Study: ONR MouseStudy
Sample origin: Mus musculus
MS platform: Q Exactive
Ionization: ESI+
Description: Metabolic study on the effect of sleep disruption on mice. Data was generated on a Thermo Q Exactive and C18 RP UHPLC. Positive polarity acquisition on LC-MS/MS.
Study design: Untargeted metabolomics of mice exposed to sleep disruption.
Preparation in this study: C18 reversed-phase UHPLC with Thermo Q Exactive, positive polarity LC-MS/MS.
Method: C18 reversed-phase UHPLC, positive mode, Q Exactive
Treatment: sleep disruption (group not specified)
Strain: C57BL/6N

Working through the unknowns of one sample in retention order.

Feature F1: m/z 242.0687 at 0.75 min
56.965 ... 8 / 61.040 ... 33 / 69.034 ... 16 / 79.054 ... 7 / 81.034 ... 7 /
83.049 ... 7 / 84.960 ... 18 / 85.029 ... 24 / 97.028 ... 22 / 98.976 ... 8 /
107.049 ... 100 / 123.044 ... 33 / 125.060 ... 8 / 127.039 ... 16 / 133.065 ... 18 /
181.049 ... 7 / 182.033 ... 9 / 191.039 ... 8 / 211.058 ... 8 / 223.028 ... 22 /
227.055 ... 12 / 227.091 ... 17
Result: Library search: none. Candidate ion formulas, none certain: C10H13ClN3O2+ 0.11. By mass alone: 85.029 C4H5O2+, 79.054 C6H7+, 69.034 C4H5O+.

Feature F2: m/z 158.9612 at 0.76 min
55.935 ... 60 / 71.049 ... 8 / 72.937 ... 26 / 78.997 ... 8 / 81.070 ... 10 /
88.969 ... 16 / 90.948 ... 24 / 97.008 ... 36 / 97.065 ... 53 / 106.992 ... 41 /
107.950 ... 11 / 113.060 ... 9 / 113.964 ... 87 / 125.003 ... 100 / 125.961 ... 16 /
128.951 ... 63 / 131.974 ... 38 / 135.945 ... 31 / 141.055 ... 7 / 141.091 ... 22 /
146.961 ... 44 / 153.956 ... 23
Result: Reads as inorganic or metal-containing ion. Confidence 0.80.

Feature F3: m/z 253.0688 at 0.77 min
57.070 ... 18 C4H9+ / 69.045 ... 11 / 71.086 ... 14 C5H11+ / 79.054 ... 11 C6H7+ / 85.028 ... 29 C4H5O2+ /
97.028 ... 30 C5H5O2+ / 104.107 ... 52 / 107.049 ... 68 C7H7O+ / 109.065 ... 13 C7H9O+ / 121.065 ... 13 C8H9O+ /
129.031 ... 17 C7H6NaO+ / 131.049 ... 13 C9H7O+ / 146.021 ... 56 / 149.060 ... 34 C9H9O2+ / 189.055 ... 12 /
193.049 ... 30 C10H9O4+ (loss of H5NaO2) / 207.066 ... 13 / 221.044 ... 15 / 235.060 ... 60 / 236.092 ... 12 /
247.012 ... 11 / 253.067 ... 100 precursor
Result: Best ion formula, uncertain: C10H14NaO6+. Another ion of the same compound would help confirm this. Confidence 0.80.

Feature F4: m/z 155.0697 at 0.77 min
55.018 ... 11 C3H3O+ / 56.965 ... 16 / 67.055 ... 17 C5H7+ (loss of C3H4O3) / 72.937 ... 47 / 79.054 ... 12 C6H7+ (loss of C2H4O3) /
81.070 ... 43 C6H9+ (loss of C2H2O3) / 85.029 ... 17 C4H5O2+ (loss of C4H6O) / 90.948 ... 19 / 93.070 ... 13 C7H9+ (loss of CH2O3) / 95.049 ... 25 C6H7O+ (loss of C2H4O2) /
109.065 ... 48 C7H9O+ (loss of CH2O2) / 111.044 ... 26 C6H7O2+ (loss of C2H4O) / 111.080 ... 13 C7H11O+ (loss of CO2) / 113.060 ... 18 C6H9O2+ (loss of C2H2O) / 113.964 ... 100 /
126.091 ... 13 / 127.075 ... 14 C7H11O2+ (loss of CO) / 131.974 ... 44 / 137.024 ... 17 / 137.060 ... 38 C8H9O2+ (loss of H2O) /
137.096 ... 10 / 155.070 ... 67 precursor
Result: Likely formula C8H10O3 ([M+H]+, ion C8H11O3+). Confidence 0.73.

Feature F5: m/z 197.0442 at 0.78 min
56.965 ... 14 / 81.034 ... 11 C5H5O+ / 81.070 ... 15 C6H9+ / 85.028 ... 18 C4H5O2+ / 93.070 ... 23 /
95.049 ... 12 C6H7O+ / 97.028 ... 11 C5H5O2+ / 109.065 ... 15 C7H9O+ (loss of C2O4) / 113.023 ... 19 C5H5O3+ (loss of C4H4O2) / 123.044 ... 16 C7H7O2+ (loss of C2H2O3) /
123.081 ... 10 / 125.023 ... 53 C6H5O3+ (loss of C3H4O2) / 127.039 ... 18 C6H7O3+ (loss of C3H2O2) / 137.060 ... 29 / 151.039 ... 40 C8H7O3+ (loss of CH2O2) /
151.076 ... 14 / 169.050 ... 40 C8H9O4+ (loss of CO) / 174.985 ... 36 / 179.034 ... 47 C9H7O4+ (loss of H2O) / 179.069 ... 13 /
179.118 ... 92 / 197.045 ... 100 precursor
Result: The ion is C9H9O5+. Confidence 0.99.

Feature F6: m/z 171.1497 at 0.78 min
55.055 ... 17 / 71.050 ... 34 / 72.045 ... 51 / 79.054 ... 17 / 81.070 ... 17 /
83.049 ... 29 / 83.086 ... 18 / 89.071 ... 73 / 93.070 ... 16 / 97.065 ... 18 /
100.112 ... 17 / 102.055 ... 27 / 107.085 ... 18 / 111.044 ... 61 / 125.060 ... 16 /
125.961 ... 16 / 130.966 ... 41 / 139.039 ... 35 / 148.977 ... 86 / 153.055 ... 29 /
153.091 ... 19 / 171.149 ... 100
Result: Best ion formula, uncertain: C9H19N2O+. This scan alone may not settle the call.

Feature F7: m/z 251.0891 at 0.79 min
57.034 ... 10 C3H5O+ / 85.029 ... 13 C4H5O2+ / 87.044 ... 7 C4H7O2+ / 97.028 ... 25 C5H5O2+ / 97.065 ... 7 C6H9O+ /
99.044 ... 7 C5H7O2+ / 104.107 ... 49 / 107.049 ... 49 C7H7O+ / 109.029 ... 8 C6H5O2+ / 115.039 ... 22 C5H7O3+ /
127.039 ... 9 C6H7O3+ / 129.031 ... 27 C7H6NaO+ / 131.049 ... 13 C9H7O+ / 146.021 ... 45 / 151.075 ... 7 C9H11O2+ /
189.054 ... 9 / 194.082 ... 9 / 208.944 ... 7 / 229.002 ... 7 / 233.081 ... 7 /
234.112 ... 11 / 251.088 ... 100 precursor
Result: Best ion formula, uncertain: C11H16NaO5+. Another ion of the same compound would help confirm this. Confidence 0.53.

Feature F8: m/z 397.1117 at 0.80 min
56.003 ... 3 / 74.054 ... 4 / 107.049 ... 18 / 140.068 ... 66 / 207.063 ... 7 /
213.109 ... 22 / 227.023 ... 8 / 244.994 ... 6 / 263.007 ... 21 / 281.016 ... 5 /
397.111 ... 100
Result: Best ion formula, uncertain: C18H21O10+. Another ion of the same compound would help confirm this.

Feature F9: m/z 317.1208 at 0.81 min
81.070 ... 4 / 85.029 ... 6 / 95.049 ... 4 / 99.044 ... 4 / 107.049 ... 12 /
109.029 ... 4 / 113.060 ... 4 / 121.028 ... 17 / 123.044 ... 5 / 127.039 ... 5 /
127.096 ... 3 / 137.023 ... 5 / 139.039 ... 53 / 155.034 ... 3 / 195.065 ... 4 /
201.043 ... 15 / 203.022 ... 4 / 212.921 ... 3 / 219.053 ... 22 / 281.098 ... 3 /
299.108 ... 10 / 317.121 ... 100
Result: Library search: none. Candidate ion formulas, none certain: C13H18N4NaO4+ 0.09. By mass alone: 109.029 C6H5O2+, 85.029 C4H5O2+, 81.070 C6H9+.

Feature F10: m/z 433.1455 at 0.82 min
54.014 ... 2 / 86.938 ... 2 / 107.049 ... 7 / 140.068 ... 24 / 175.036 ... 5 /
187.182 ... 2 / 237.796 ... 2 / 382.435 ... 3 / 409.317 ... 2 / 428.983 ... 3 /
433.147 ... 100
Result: Best ion formula, uncertain: C20H26NaO9+. Another ion of the same compound would help confirm this.

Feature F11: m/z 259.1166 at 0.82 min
69.034 ... 6 C4H5O+ / 74.097 ... 48 / 79.054 ... 7 C6H7+ / 81.070 ... 100 C6H9+ / 97.028 ... 8 C5H5O2+ /
99.080 ... 7 C6H11O+ / 107.049 ... 15 C7H7O+ / 111.044 ... 9 C6H7O2+ / 125.023 ... 48 C6H5O3+ / 127.039 ... 6 C6H7O3+ /
133.050 ... 6 C5H9O4+ / 139.039 ... 6 C7H7O3+ / 167.070 ... 6 C9H11O3+ (loss of C3H8O3) / 179.070 ... 6 C10H11O3+ (loss of C2H8O3) / 189.043 ... 9 /
191.034 ... 7 / 197.048 ... 6 / 201.043 ... 6 / 207.054 ... 7 / 219.055 ... 19 /
227.052 ... 14 / 259.116 ... 30 precursor
Result: Best ion formula, uncertain: C12H19O6+. Confidence 0.83.

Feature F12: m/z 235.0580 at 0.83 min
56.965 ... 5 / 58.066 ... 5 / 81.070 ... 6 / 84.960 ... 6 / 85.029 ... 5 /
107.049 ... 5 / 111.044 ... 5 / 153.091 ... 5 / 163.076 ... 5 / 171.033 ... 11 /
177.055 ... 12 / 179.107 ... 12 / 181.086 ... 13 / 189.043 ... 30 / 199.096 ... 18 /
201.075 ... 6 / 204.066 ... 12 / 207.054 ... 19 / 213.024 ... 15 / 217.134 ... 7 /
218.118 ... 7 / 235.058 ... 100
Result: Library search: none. No confident formula. By mass alone: 85.029 C4H5O2+, 81.070 C6H9+, 58.066 C3H8N+.

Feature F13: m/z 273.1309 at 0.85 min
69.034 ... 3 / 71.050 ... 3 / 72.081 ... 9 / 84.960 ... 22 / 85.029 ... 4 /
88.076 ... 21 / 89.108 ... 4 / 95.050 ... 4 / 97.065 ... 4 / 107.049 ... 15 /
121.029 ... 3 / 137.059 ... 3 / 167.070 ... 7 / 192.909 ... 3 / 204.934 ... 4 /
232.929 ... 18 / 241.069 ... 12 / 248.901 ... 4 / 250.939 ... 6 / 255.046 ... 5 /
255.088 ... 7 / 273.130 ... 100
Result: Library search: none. No confident formula. By mass alone: 95.050 C6H7O+, 89.108 C4H13N2+, 88.076 C4H10NO+, 72.081 C4H10N+, 71.050 C4H7O+, 69.034 C4H5O+.

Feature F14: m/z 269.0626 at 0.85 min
79.054 ... 5 C6H7+ / 84.960 ... 2 / 86.060 ... 4 / 95.049 ... 3 / 107.049 ... 100 C7H7O+ /
108.052 ... 9 / 137.021 ... 3 / 139.073 ... 2 / 167.070 ... 3 / 177.055 ... 1 /
181.050 ... 2 / 191.034 ... 5 C10H7O4+ (loss of H7NaO3) / 197.042 ... 14 C7H10NaO5+ (loss of C3H4O2) / 209.081 ... 3 / 237.074 ... 2 /
251.089 ... 2 / 269.063 ... 13 precursor
Result: Likely formula C10H14O7 ([M+Na]+, ion C10H14NaO7+). Confidence 0.77.

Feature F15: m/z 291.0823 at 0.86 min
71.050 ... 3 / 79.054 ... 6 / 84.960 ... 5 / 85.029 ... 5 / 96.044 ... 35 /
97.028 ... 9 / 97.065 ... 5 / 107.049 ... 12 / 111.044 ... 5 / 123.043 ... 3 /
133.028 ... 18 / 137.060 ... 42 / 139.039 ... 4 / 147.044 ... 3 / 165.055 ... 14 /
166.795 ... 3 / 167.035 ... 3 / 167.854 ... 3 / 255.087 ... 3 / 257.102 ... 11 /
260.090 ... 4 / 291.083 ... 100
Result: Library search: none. Candidate ion formulas, none certain: C10H15N2O8+ 0.33; C11H19N2O3S2+ 0.13. By mass alone: 85.029 C4H5O2+, 79.054 C6H7+, 71.050 C4H7O+.

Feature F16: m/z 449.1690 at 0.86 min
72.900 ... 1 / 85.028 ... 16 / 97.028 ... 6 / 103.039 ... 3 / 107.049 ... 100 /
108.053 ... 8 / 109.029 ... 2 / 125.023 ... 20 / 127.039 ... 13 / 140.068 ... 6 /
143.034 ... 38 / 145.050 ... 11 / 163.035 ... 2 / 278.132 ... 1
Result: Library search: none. Candidate ion formulas, none certain: C25H25N2O6+ 0.25. By mass alone: 85.028 C4H5O2+.

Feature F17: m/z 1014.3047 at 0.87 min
65.075 ... 5 / 85.029 ... 14 C4H5O2+ / 91.039 ... 8 C3H7O3+ / 98.072 ... 5 / 109.028 ... 25 C6H5O2+ /
116.951 ... 6 / 127.039 ... 53 C6H7O3+ / 145.050 ... 9 C6H9O4+ / 163.060 ... 9 C6H11O5+ / 169.050 ... 100 C8H9O4+ /
187.059 ... 10 C8H11O5+ / 190.009 ... 6 / 197.044 ... 13 C9H9O5+ / 215.055 ... 59 C9H11O6+ / 229.070 ... 13 C10H13O6+ /
257.065 ... 84 C11H13O7+ / 258.067 ... 10 / 317.087 ... 12 C13H17O9+ / 327.363 ... 7 / 344.397 ... 6 /
479.110 ... 7 C29H19O7+ / 713.933 ... 7
Result: Best ion formula, uncertain: C44H56NO26+. Confidence 0.61.

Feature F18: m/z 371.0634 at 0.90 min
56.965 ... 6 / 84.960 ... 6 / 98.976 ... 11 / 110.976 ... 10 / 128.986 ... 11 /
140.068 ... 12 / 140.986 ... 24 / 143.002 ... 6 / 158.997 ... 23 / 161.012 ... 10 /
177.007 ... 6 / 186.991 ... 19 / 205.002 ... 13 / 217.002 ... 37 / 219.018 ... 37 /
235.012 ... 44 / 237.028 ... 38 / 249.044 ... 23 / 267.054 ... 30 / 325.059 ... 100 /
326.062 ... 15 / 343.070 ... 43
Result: Reads as metal adduct ion. Confidence 0.85.

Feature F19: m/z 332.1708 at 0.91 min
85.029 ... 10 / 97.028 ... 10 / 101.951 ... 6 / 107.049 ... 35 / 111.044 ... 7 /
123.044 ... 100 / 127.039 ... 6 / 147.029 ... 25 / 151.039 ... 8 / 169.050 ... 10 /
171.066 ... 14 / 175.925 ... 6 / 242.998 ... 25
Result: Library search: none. No confident formula. By mass alone: 127.039 C6H7O3+, 85.029 C4H5O2+.

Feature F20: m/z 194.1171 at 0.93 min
58.066 ... 13 C3H8N+ / 79.054 ... 3 C6H7+ / 85.029 ... 2 C4H5O2+ / 107.049 ... 8 C7H7O+ (loss of C4H9NO) / 121.065 ... 4 C8H9O+ (loss of C3H7NO) /
125.060 ... 7 C7H9O2+ (loss of C4H7N) / 133.028 ... 3 / 133.065 ... 2 C9H9O+ (loss of C2H7NO) / 135.044 ... 52 C8H7O2+ (loss of C3H9N) / 136.048 ... 5 /
138.066 ... 3 / 145.028 ... 3 / 149.060 ... 8 C9H9O2+ (loss of C2H7N) / 151.039 ... 3 / 153.055 ... 14 /
163.039 ... 4 / 165.055 ... 10 / 167.070 ... 2 / 170.973 ... 3 / 177.018 ... 6 /
177.055 ... 10 / 194.118 ... 100 precursor
Result: Likely formula C11H15NO2 ([M+H]+, ion C11H16NO2+). Confidence 0.81.

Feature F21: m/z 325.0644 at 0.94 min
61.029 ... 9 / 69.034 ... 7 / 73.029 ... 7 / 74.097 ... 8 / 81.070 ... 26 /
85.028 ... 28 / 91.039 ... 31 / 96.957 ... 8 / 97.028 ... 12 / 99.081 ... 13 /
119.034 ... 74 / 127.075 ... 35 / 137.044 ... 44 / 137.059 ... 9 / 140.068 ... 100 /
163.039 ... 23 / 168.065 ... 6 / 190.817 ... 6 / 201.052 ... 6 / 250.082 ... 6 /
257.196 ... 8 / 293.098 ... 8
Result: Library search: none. Candidate ion formulas, none certain: C11H14N2NaO8+ 0.09. By mass alone: 91.039 C3H7O3+, 85.028 C4H5O2+, 81.070 C6H9+, 74.097 C4H12N+, 73.029 C3H5O2+, 69.034 C4H5O+, 61.029 C2H5O2+.

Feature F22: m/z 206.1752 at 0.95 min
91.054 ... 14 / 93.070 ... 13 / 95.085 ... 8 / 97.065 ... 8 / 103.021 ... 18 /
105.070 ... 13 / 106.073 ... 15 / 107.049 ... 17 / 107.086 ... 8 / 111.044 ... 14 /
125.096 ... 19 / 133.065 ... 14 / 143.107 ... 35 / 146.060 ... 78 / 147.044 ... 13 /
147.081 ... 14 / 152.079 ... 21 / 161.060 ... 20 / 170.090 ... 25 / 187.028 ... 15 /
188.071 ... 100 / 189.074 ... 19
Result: Best ion formula, uncertain: C10H24NO3+. This scan alone may not settle the call. Much of the strong signal is not assigned to this ion.
